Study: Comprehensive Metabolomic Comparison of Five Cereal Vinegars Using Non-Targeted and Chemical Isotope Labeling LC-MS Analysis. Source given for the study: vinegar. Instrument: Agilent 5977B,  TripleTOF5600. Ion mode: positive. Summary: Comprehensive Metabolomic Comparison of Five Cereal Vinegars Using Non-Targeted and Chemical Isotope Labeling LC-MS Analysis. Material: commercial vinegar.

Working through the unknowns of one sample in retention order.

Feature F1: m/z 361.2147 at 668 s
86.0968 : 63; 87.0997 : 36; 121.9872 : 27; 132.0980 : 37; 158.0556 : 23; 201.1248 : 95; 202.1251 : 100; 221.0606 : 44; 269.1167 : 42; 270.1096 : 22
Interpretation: Ranked ion formulas (unconfirmed): C17H33N2O4S+ (65% of fragment height). Fragments with one fitting formula: 86.0968 C5H12N+. Often a marker: 86.0968 (leucine or isoleucine immonium); isomers are possible.

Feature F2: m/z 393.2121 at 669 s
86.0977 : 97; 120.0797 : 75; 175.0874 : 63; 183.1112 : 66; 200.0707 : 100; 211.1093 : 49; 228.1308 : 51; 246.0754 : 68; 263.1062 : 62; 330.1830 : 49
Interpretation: Tentatively Leu-Asn-Phe, CC(C)CC(N)C(=O)NC(CC(N)=O)C(=O)NC(Cc1ccccc1)C(=O)O or a related isomer (C19H28N4O5, [M+H]+). (p = 0.51).
Peaks:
  330.1830 C18H24N3O3+ loss of CH5NO2
  211.1093 C10H15N2O3+
  200.0707 C12H10NO2+
  175.0874 C10H11N2O+
  86.0977 C5H12N+
Candidates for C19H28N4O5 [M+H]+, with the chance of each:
  29% Leu-Asn-Phe, CC(C)CC(N)C(=O)NC(CC(N)=O)C(=O)NC(Cc1ccccc1)C(=O)O
  10% Ile-Asn-Phe, CCC(C)C(N)C(=O)NC(CC(N)=O)C(=O)NC(Cc1ccccc1)C(=O)O
  61% other

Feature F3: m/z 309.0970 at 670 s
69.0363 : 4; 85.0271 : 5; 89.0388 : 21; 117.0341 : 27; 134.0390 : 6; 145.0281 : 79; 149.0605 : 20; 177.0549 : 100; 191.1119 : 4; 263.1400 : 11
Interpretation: Likely formula C15H16O7 ([M+H]+, ion C15H17O7+). (p = 0.86).
Peaks:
  177.0549 C10H9O3+
  149.0605 C9H9O2+
  145.0281 C9H5O2+
  117.0341 C8H5O+
  89.0388 C7H5+

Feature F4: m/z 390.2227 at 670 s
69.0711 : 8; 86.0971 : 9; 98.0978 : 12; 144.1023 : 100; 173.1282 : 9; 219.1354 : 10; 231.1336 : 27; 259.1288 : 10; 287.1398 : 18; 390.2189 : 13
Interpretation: Likely formula C17H31N3O7 ([M+H]+, ion C17H32N3O7+). (p = 0.84).
Peaks:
  287.1398 C16H19N2O3+
  259.1288 C11H19N2O5+
  231.1336 C10H19N2O4+
  219.1354 C9H19N2O4+
  173.1282 C8H17N2O2+
  144.1023 C7H14NO2+
  98.0978 C6H12N+
  86.0971 C5H12N+
  69.0711 C5H9+

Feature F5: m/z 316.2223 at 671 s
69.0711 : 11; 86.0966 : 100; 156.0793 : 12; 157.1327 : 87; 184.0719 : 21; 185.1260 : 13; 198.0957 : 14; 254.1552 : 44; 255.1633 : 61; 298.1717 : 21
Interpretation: Composition C15H30N3O4+; not identified further. This scan alone may not settle the call.

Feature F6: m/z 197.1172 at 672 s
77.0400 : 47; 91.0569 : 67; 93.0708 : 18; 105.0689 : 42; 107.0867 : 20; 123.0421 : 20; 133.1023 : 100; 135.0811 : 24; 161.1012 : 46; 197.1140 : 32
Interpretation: Composition C11H17O3+; not identified further.

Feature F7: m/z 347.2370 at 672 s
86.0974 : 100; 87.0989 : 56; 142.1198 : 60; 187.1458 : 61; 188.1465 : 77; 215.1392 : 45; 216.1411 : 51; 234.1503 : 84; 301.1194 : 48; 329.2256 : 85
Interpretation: Fragments with one fitting formula: 86.0974 C5H12N+. Often a marker: 86.0974 (leucine or isoleucine immonium); isomers are possible.

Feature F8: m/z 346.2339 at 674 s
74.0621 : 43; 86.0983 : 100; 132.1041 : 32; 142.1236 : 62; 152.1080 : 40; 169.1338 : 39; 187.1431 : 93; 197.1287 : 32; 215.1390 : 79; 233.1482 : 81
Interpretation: Tentative composition C16H32N3O5+. This scan alone may not settle the call.

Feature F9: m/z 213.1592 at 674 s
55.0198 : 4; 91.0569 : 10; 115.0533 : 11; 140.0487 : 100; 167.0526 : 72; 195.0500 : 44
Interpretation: Tentative composition C11H21N2O2+. Much of the strong signal is not assigned to this ion.

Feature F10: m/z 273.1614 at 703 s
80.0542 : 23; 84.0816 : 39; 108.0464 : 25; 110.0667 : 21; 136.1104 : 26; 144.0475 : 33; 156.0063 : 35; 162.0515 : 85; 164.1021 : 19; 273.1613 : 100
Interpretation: Fragments with one fitting formula: 84.0816 C5H10N+. Often a marker: 84.0816 (lysine or pipecolate immonium); isomers are possible.

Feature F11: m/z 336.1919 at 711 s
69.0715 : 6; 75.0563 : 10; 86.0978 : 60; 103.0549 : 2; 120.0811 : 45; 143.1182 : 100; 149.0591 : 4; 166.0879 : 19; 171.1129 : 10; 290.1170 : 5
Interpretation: Tentatively Gly-Leu-Phe, CC(C)CC(NC(=O)CN)C(=O)NC(Cc1ccccc1)C(=O)O or a related isomer (C17H25N3O4, [M+H]+). (p = 0.52).
Peaks:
  171.1129 C8H15N2O2+
  143.1182 C7H15N2O+
  120.0811 C8H10N+
  86.0978 C5H12N+
  75.0563 C2H7N2O+
Candidates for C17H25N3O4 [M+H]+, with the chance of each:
  22% Gly-Ile-Phe, CCC(C)C(NC(=O)CN)C(=O)NC(Cc1ccccc1)C(=O)O
  19% Gly-Leu-Phe, CC(C)CC(NC(=O)CN)C(=O)NC(Cc1ccccc1)C(=O)O
  59% other

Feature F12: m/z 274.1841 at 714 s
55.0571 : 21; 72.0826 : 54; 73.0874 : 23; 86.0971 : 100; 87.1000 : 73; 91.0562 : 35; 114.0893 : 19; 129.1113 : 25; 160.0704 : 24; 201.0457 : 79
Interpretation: Tentative composition C13H25N2O4+. What was isolated is the M+1 isotope of that ion.

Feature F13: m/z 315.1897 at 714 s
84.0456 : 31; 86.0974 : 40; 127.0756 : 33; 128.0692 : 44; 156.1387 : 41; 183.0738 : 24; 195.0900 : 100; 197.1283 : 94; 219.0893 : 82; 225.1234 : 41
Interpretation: Ranked ion formulas (unconfirmed): C15H27N2O5+ (63% of fragment height). Fragments with one fitting formula: 86.0974 C5H12N+, 84.0456 C4H6NO+. Often a marker: 86.0974 (leucine or isoleucine immonium), 84.0456 (glutamate or glutamine fragment); isomers are possible.

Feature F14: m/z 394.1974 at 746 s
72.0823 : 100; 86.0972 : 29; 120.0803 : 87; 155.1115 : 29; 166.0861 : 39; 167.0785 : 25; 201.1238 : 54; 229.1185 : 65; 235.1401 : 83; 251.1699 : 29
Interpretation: Composition C19H28N3O6+; not identified further. (p = 0.96).
Peaks:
  229.1185 C10H17N2O4+
  201.1238 C9H17N2O3+
  166.0861 C9H12NO2+
  120.0803 C8H10N+
  86.0972 C5H12N+

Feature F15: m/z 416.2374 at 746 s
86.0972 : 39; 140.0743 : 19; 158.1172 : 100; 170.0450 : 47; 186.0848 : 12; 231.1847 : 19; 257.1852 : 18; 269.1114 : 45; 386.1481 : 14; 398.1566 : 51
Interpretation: Fragments with one fitting formula: 86.0972 C5H12N+. Often a marker: 86.0972 (leucine or isoleucine immonium); isomers are possible.

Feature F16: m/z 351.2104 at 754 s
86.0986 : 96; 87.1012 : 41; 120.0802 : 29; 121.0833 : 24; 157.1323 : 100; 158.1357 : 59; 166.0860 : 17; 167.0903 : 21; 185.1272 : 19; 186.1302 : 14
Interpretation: Tentative composition C18H28N3O4+. What was isolated is the M+1 isotope of that ion.

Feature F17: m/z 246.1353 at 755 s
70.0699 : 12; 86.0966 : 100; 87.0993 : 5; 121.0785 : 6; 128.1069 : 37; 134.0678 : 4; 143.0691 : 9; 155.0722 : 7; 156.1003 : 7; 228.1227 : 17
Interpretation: Fragments with one fitting formula: 86.0966 C5H12N+. Often a marker: 86.0966 (leucine or isoleucine immonium); isomers are possible.

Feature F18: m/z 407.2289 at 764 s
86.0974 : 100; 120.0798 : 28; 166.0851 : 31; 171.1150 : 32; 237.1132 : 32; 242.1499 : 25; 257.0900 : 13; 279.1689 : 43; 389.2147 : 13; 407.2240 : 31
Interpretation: Likely formula C20H30N4O5 ([M+H]+, ion C20H31N4O5+). (p = 0.87).
Peaks:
  279.1689 C10H23N4O5+
  257.0900 C9H13N4O5+
  242.1499 C11H20N3O3+
  237.1132 C13H17O4+
  86.0974 C5H12N+
Candidates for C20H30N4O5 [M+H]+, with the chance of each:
  10% Gln-Leu-Phe, CC(C)CC(NC(=O)C(N)CCC(N)=O)C(=O)NC(Cc1ccccc1)C(=O)O
  7% Gln-Ile-Phe, CCC(C)C(NC(=O)C(N)CCC(N)=O)C(=O)NC(Cc1ccccc1)C(=O)O
  5% Leu-Gln-Phe, CC(C)CC(N)C(=O)NC(CCC(N)=O)C(=O)NC(Cc1ccccc1)C(=O)O
  78% other

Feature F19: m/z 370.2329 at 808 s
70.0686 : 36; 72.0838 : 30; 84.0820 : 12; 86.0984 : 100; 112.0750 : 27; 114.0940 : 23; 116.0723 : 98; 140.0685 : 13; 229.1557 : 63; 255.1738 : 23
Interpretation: Composition C18H32N3O5+; not identified further. Another ion of the same compound would help confirm this. Much of the strong signal is not assigned to this ion.

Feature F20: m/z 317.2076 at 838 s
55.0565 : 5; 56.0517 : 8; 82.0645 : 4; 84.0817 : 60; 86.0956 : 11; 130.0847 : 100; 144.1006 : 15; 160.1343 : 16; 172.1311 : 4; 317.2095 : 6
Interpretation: Fragments with one fitting formula: 160.1343 C8H18NO2+, 86.0956 C5H12N+, 84.0817 C5H10N+. Often a marker: 84.0817 (lysine or pipecolate immonium); isomers are possible.

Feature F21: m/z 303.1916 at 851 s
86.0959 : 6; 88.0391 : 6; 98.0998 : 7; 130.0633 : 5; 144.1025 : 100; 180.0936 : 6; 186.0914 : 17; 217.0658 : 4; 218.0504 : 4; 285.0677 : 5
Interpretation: Tentative composition C14H27N2O5+. The call may need more than this one scan. (p = 0.53).
Peaks:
  186.0914 C12H12NO+
  144.1025 C7H14NO2+
  88.0391 C3H6NO2+
  86.0959 C5H12N+

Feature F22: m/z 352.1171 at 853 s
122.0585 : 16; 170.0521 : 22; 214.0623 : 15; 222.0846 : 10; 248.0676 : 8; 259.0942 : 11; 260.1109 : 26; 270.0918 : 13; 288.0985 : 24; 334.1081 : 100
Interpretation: Tentative composition C20H18NO5+. (p = 0.57).
Peaks:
  334.1081 C20H16NO4+ loss of H2O
  288.0985 C16H16O5+•
  270.0918 C19H12NO+ loss of CH6O4
  214.0623 C13H10O3+•

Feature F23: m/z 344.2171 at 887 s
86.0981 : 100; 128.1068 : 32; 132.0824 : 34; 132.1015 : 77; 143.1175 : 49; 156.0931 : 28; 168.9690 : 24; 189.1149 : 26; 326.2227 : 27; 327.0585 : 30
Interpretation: Tentative composition C16H30N3O5+. Much of the strong signal is not assigned to this ion.

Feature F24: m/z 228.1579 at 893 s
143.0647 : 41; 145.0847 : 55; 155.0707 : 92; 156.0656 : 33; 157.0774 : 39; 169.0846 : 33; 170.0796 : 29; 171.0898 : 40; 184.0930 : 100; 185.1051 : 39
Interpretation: Tentative composition C15H19N2+. What was isolated is the M+1 isotope of that ion.

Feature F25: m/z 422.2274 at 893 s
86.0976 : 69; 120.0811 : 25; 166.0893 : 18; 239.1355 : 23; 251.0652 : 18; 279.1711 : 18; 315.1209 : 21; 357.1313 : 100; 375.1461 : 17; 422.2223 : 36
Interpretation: Fragments with one fitting formula: 120.0811 C8H10N+, 86.0976 C5H12N+. Often a marker: 120.0811 (phenylalanine immonium), 86.0976 (leucine or isoleucine immonium); isomers are possible.

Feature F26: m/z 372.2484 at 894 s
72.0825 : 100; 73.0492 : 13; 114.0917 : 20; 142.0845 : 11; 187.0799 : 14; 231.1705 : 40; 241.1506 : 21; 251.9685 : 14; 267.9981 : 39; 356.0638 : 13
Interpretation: Likely formula C18H33N3O5 ([M+H]+, ion C18H34N3O5+). Much of the strong signal is not assigned to this ion.

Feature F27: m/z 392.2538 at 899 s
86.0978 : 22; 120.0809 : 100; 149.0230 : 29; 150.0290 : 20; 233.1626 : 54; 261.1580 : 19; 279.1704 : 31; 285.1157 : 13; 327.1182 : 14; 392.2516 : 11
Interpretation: Likely formula C21H33N3O4 ([M+H]+, ion C21H34N3O4+). (p = 0.83).
Peaks:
  392.2516 C21H34N3O4+ (precursor)
  279.1704 C15H23N2O3+
  150.0290 C6H4N3O2+
  149.0230 C8H5O3+
  120.0809 C8H10N+
  86.0978 C5H12N+
Candidates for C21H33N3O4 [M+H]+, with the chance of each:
  15% Leu-Phe-Leu, CC(C)CC(N)C(=O)NC(Cc1ccccc1)C(=O)NC(CC(C)C)C(=O)O
  9% Ile-Phe-Leu, CCC(C)C(N)C(=O)NC(Cc1ccccc1)C(=O)NC(CC(C)C)C(=O)O
  8% Phe-Leu-Leu, CC(C)CC(NC(=O)C(CC(C)C)NC(=O)C(N)Cc1ccccc1)C(=O)O
  6% Leu-Phe-Ile, CCC(C)C(NC(=O)C(Cc1ccccc1)NC(=O)C(N)CC(C)C)C(=O)O
  4% Ile-Phe-Ile, CCC(C)C(N)C(=O)NC(Cc1ccccc1)C(=O)NC(C(=O)O)C(C)CC
  58% other

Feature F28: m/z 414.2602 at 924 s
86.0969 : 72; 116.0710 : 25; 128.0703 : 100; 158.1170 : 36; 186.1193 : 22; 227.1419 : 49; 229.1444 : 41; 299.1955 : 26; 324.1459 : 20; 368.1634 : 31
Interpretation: Fragments with one fitting formula: 116.0710 C5H10NO2+, 86.0969 C5H12N+. Often a marker: 86.0969 (leucine or isoleucine immonium); isomers are possible.

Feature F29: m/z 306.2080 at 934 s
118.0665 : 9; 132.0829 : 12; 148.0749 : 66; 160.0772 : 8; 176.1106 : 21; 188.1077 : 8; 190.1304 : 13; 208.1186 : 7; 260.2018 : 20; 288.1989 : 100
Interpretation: Neutral losses: H2O to 288.1989. Fragments with one fitting formula: 118.0665 C8H8N+.

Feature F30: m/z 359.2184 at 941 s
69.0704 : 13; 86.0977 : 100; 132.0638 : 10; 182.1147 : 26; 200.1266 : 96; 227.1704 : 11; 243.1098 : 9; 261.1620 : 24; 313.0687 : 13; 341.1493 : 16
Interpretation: Fragments with one fitting formula: 86.0977 C5H12N+, 69.0704 C5H9+. Often a marker: 86.0977 (leucine or isoleucine immonium); isomers are possible.

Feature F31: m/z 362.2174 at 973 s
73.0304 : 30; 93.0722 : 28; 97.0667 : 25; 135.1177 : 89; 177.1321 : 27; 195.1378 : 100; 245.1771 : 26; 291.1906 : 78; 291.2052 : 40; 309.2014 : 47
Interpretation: Fragments with one fitting formula: 135.1177 C10H15+.

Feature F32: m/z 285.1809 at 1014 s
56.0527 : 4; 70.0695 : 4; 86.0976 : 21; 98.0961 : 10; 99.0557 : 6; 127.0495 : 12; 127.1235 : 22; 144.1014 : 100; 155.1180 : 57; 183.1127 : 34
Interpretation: Likely formula C14H24N2O4 ([M+H]+, ion C14H25N2O4+). (p = 0.87).
Peaks:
  183.1127 C9H15N2O2+
  155.1180 C8H15N2O+
  144.1014 C7H14NO2+
  127.1235 C7H15N2+
  127.0495 C5H7N2O2+
  99.0557 C4H7N2O+
  98.0961 C6H12N+
  86.0976 C5H12N+

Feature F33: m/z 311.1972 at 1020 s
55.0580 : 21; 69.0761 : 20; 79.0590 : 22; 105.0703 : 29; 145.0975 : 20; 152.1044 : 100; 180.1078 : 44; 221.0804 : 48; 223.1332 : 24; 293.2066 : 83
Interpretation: Fragments with one fitting formula: 105.0703 C8H9+.

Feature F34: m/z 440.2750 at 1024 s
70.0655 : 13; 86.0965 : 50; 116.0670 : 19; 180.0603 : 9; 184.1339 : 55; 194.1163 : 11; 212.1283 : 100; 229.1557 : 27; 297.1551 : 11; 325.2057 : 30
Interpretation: Tentative composition C22H38N3O6+. (p = 0.81).
Peaks:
  325.2057 C21H27NO2+•
  229.1557 C11H21N2O3+
  212.1283 C11H18NO3+
  184.1339 C10H18NO2+
  86.0965 C5H12N+
  70.0655 C4H8N+
